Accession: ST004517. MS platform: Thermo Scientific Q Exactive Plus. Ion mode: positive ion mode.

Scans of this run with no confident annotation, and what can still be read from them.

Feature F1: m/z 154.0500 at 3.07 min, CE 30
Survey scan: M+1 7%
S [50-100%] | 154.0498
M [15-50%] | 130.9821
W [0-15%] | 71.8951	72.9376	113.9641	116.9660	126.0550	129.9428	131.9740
Likely inorganic or metal-containing ion. Estimated probability 0.80.

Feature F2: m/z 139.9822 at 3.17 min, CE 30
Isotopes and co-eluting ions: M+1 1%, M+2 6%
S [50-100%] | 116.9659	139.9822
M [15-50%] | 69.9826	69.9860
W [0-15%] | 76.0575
Likely inorganic or metal-containing ion. Estimated probability 0.65.

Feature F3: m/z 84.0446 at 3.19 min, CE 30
S [50-100%] | 84.0445 [C4H6NO+ precursor]
M [15-50%] | 56.0501 [C3H6N+]
W [0-15%] | 53.0661	55.0548	67.0547	71.0166
C4H6NO+; most likely C4H5NO as [M+H]+. No structure assigned. Estimated probability 0.80. The spectrum may be mixed.

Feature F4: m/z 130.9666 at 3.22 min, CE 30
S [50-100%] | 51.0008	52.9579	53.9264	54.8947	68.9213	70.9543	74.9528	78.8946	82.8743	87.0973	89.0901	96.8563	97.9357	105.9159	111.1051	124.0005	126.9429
Likely inorganic or metal-containing ion. Estimated probability 0.65. The spectrum may be mixed.

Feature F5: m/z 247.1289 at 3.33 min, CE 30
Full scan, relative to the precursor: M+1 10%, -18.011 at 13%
S [50-100%] | 60.0813 [C3H10N+]	86.0965 [C5H12N+]	132.1017 [C6H14NO2+]	188.0705	201.1232 [C9H17N2O3+]
M [15-50%] | 88.0394 [C3H6NO2+]	104.0525	116.0704 [C5H10NO2+]	141.1019 [C7H13N2O+]	146.0600 [C9H8NO+]	166.0863 [C9H12NO2+]	212.0913 [C10H14NO4+]
W [0-15%] | 56.0500 [C3H6N+]	64.8930	69.0702 [C5H9+]	70.0655 [C4H8N+]	131.9887	167.0893	184.0426	187.1081 [C8H15N2O3+]	212.2395	230.0487	247.1282 [C10H19N2O5+ precursor]
C10H19N2O5+; most likely C10H18N2O5 as [M+H]+. No structure assigned. Class: Carboxylic acids and derivatives. Estimated probability 0.99.

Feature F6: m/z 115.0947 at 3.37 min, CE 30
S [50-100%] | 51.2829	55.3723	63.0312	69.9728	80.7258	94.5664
Best ion formula, uncertain: C6H12NO+. What was isolated is the M+1 isotope of that ion. The spectrum may be mixed.

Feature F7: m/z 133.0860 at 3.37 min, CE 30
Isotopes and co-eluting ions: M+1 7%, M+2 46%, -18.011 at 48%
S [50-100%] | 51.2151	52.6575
Best ion formula, uncertain: C6H13O3+. This scan alone may not settle the call. Some main peaks are unassigned, so the spectrum may be mixed.

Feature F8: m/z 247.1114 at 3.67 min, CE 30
S [50-100%] | 60.0814 [C3H10N+]	116.0705 [C5H10NO2+]	188.0706
M [15-50%] | 56.0502 [C3H6N+]	104.0528 [C4H10NS+]	146.0601 [C9H8NO+]
W [0-15%] | 61.0114 [C2H5S+]	70.0657 [C4H8N+]	86.0966 [C5H12N+]	88.0392 [C3H6NO2+]	98.9843	118.0652	132.1020 [C6H14NO2+]	141.1021	144.0810 [C10H10N+]	166.0863	189.0730	199.1072	201.1232 [C9H17N2O3+]	247.1099 [C10H19N2O3S+ precursor]
Composition C10H19N2O3S+; not identified further. Class: Carboxylic acids and derivatives. This scan alone may not settle the call. Estimated probability 0.98. The spectrum may be mixed.

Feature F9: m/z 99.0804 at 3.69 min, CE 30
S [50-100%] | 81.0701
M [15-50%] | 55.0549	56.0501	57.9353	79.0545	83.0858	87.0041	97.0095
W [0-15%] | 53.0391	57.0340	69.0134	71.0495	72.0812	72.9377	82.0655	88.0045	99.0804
C6H11O+; most likely C6H10O as [M+H]+. No structure assigned. The spectrum may be mixed.

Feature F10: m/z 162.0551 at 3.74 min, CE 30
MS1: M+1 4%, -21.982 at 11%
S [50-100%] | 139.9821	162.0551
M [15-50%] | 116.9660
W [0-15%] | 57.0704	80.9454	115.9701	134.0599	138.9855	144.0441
Composition C9H8NO2+; not identified further. This scan alone may not settle the call.

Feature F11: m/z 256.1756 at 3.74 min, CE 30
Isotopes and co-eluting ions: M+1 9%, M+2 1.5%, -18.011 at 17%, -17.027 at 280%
S [50-100%] | 89.0599 [C4H9O2+]	239.1484 [C10H23O6+]
M [15-50%] | 71.0862 [C5H11+]	127.0391 [C6H7O3+]	133.0858	182.0968
W [0-15%] | 120.1179	220.9803	226.0451
[M+NH4]+ of C10H22O6, probably pentaethylene glycol, OCCOCCOCCOCCOCCO. Class: Organooxygen compounds. Estimated probability 0.86.
Structure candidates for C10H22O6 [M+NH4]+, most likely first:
- pentaethylene glycol, OCCOCCOCCOCCOCCO 0.86
- other 0.14

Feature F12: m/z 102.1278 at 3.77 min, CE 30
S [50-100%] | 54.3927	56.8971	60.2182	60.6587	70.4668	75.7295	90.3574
Best ion formula, uncertain: C6H16N+. This scan alone may not settle the call. Some main peaks are unassigned, so the spectrum may be mixed. The spectrum may be mixed.

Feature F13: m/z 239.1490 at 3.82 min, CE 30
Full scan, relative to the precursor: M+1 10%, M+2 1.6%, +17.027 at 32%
S [50-100%] | 89.0597 [C4H9O2+]
M [15-50%] | 133.0857
W [0-15%] | 57.0705	68.9583	71.0860	90.0633	107.0699	130.0865	151.0966	177.1118	195.1223	239.1494 [C10H23O6+ precursor]
[M+H]+ of C10H22O6, probably pentaethylene glycol, OCCOCCOCCOCCOCCO. Class: Organooxygen compounds. Estimated probability 0.88.
Structure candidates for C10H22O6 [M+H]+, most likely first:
- pentaethylene glycol, OCCOCCOCCOCCOCCO 0.88
- other 0.12

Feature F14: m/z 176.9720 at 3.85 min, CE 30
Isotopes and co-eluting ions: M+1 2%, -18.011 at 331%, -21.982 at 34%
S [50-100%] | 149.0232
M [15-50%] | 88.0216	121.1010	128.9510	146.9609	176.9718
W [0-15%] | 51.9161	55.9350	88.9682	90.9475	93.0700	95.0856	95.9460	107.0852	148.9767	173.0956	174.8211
Likely inorganic or metal-containing ion. Estimated probability 0.80.

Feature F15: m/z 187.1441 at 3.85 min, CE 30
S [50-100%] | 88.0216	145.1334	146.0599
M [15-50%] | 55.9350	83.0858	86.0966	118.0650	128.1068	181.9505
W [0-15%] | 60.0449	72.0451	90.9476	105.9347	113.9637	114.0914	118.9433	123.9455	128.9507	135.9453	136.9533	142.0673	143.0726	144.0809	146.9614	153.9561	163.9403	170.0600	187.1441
Composition C9H19N2O2+; not identified further. Some main peaks are unassigned, so the spectrum may be mixed. The spectrum may be mixed.
